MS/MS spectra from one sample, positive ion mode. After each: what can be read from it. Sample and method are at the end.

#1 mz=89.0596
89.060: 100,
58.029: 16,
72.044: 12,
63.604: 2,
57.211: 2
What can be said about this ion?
Composition C4H9O2+; not identified further. This ion alone may not settle the call. Retention time: 2607 s.

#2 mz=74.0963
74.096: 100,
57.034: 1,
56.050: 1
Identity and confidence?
Composition C4H12N+; not identified further. Retention time: 2609 s.

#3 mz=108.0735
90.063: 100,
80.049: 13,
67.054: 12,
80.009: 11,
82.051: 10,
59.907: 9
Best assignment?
Neutral losses: H2O to 90.063. Composition C4H11O3+; not identified further. What was isolated is the M+1 isotope of that ion. Retention time: 2611 s.

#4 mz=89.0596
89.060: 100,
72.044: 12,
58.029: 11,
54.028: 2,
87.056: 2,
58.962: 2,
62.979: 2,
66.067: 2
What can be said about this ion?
Tentative composition C4H9O2+. May be an in-source fragment. Retention time: 2614 s.

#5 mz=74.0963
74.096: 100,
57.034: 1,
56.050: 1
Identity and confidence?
Composition C4H12N+; not identified further. Retention time: 2617 s.

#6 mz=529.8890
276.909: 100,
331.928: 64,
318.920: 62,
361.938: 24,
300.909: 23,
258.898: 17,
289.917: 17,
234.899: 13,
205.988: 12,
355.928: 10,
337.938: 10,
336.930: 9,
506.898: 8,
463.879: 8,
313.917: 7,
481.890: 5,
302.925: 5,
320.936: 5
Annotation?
Reads as inorganic or metal-containing ion. Retention time: 2617 s.

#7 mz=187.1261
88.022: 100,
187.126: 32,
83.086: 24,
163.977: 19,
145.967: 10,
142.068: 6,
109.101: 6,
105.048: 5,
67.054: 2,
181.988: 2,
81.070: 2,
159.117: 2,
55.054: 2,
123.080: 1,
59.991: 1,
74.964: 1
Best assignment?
Likely 3-cyclohexyl-1,1-dimethylthiourea, CN(C)C(=S)NC1CCCCC1 (C9H18N2S, [M+H]+). Retention time: 2618 s.
Candidates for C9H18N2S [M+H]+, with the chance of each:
- 3-cyclohexyl-1,1-dimethylthiourea, CN(C)C(=S)NC1CCCCC1 (0.73)
- not listed (0.27)

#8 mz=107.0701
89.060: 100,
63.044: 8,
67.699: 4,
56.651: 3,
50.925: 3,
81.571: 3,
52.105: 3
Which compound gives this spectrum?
Neutral losses: H2O to 89.060. Ion C4H11O3+, likely [M+H]+ of C4H10O3; structure open. Retention time: 2619 s.
Candidates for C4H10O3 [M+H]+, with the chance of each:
- Diethylene glycol, OCCOCCO (0.41)
- 1,2,4-Butanetriol, OCCC(O)CO (0.17)
- 3-methoxypropane-1,2-diol, COCC(O)CO (0.09)
- 1-Deoxy-threitol, CC(O)C(O)CO (0.07)
- not listed (0.26)

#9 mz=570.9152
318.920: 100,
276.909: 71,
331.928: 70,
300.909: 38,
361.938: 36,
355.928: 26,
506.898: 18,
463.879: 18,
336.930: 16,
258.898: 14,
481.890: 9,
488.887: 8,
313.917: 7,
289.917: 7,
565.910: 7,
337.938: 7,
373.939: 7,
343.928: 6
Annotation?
Reads as inorganic or metal-containing ion. Retention time: 2620 s.

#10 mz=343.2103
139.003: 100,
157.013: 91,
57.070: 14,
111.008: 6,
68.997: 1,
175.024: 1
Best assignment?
[M+H]+ of C18H30O6; a weak lead is tributyl (Z)-prop-1-ene-1,2,3-tricarboxylate, CCCCOC(=O)C=C(CC(=O)OCCCC)C(=O)OCCCC or something close to it. Likely class: Carboxylic acids and derivatives. Retention time: 2622 s.

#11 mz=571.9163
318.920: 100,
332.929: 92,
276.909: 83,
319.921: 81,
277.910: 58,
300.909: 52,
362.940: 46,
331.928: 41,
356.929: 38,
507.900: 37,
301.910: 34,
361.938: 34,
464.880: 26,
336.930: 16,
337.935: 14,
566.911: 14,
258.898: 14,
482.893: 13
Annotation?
Reads as inorganic or metal-containing ion. Retention time: 2623 s.

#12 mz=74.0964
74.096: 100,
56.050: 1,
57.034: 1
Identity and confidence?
Composition C4H12N+; not identified further. Retention time: 2624 s.

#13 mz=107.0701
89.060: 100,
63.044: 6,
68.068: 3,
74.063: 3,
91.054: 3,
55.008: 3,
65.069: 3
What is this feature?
Neutral losses: H2O to 89.060. Likely Diethylene glycol, OCCOCCO (C4H10O3, [M+H]+). Likely class: Organooxygen compounds. Retention time: 2626 s.
Candidates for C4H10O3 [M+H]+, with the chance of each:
- Diethylene glycol, OCCOCCO (0.70)
- not listed (0.30)

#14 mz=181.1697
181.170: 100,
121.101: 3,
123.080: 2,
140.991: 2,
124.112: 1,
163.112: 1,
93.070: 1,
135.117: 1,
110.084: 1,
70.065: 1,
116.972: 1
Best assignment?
Composition C11H21N2+; not identified further. A better scan would help confirm this. Retention time: 2631 s.

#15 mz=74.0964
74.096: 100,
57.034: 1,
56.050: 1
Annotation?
Composition C4H12N+; not identified further. Retention time: 2631 s.

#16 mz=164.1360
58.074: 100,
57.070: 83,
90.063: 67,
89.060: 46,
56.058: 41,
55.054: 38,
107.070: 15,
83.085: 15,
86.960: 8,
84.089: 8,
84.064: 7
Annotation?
Unassigned. Retention time: 2634 s.

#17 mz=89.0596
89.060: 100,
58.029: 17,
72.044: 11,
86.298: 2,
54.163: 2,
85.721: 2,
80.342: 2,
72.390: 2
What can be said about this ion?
Composition C4H9O2+; not identified further. May be an in-source fragment. Retention time: 2636 s.

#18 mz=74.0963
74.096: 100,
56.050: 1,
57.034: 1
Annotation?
Composition C4H12N+; not identified further. Retention time: 2639 s.

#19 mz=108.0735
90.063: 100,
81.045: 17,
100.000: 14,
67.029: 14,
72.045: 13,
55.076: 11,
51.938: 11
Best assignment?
Neutral losses: H2O to 90.063. Tentative composition C4H11O3+. What was isolated is the M+1 isotope of that ion. Retention time: 2640 s.

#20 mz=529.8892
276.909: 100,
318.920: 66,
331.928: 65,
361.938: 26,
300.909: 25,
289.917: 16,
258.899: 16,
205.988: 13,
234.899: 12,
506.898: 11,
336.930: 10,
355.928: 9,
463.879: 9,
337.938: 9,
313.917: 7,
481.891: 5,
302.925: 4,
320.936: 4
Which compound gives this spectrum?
Reads as inorganic or metal-containing ion. Retention time: 2647 s.

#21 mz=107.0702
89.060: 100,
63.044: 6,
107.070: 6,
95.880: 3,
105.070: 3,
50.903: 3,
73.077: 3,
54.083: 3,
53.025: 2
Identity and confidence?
Neutral losses: H2O to 89.060. [M+H]+ of C4H10O3; best candidate, uncertain: Diethylene glycol, OCCOCCO. Likely class: Organooxygen compounds. Retention time: 2648 s.
Candidates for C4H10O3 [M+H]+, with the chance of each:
- Diethylene glycol, OCCOCCO (0.70)
- not listed (0.30)

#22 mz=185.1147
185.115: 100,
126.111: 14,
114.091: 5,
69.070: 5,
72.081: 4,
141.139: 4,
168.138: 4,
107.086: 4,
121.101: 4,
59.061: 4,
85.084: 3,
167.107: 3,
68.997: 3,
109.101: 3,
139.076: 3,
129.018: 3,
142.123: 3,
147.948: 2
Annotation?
Fragments with one fitting formula: 139.076 C8H11O2+, 114.091 C6H12NO+. Retention time: 2649 s.

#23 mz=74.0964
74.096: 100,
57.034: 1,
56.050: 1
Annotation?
Composition C4H12N+; not identified further. Retention time: 2653 s.

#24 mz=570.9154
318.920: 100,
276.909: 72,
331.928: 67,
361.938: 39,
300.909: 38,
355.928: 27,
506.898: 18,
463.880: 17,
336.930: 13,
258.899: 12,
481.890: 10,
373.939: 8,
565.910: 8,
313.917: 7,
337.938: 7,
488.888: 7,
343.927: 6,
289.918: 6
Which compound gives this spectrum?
Reads as inorganic or metal-containing ion. Retention time: 2656 s.

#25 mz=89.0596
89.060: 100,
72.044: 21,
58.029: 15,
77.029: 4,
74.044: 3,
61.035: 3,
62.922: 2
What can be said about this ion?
Tentative composition C4H9O2+. May be an in-source fragment. Retention time: 2658 s.

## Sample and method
Organism: Mus musculus
MS platform: Thermo Exactive Plus Orbitrap
Genotype: wild type
Time: 9 h
Treatment: LPS
Material: bone marrow-derived macrophages
Method: HILIC, positive mode
This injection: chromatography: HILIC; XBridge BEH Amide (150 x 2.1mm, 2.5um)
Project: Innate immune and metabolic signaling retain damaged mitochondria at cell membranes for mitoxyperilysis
